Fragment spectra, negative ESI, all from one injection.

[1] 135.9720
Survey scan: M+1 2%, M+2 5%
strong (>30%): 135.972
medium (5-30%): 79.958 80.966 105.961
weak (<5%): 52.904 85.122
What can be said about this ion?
Reads as inorganic or metal-containing ion. RT = 130 s Energy setting: 53.

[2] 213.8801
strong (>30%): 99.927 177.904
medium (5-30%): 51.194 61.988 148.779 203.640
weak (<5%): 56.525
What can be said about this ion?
Reads as inorganic or metal-containing ion. RT = 24 s Energy setting: 53.

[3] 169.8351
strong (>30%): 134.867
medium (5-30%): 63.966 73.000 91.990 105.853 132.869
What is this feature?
Reads as inorganic or metal-containing ion. RT = 28 s Energy setting: 53.

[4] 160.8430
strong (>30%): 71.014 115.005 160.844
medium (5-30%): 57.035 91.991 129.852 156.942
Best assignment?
Unassigned. The spectrum may be mixed. RT = 147 s Energy setting: 53.

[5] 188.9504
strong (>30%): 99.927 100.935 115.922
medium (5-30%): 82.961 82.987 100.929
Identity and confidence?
Reads as inorganic or metal-containing ion. RT = 101 s Energy setting: 53.

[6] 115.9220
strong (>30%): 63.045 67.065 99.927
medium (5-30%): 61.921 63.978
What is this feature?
Reads as inorganic or metal-containing ion. RT = 24 s Energy setting: 53.

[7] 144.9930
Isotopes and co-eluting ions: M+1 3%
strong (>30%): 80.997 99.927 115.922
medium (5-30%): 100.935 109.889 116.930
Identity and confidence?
Reads as inorganic or metal-containing ion. RT = 68 s Energy setting: 53.

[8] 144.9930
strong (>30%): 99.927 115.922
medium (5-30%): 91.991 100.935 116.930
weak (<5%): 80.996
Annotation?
Reads as inorganic or metal-containing ion. The spectrum may be mixed. RT = 25 s Energy setting: 53.

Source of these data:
Mass spectrometer: Thermo Q Exactive Orbitrap
Study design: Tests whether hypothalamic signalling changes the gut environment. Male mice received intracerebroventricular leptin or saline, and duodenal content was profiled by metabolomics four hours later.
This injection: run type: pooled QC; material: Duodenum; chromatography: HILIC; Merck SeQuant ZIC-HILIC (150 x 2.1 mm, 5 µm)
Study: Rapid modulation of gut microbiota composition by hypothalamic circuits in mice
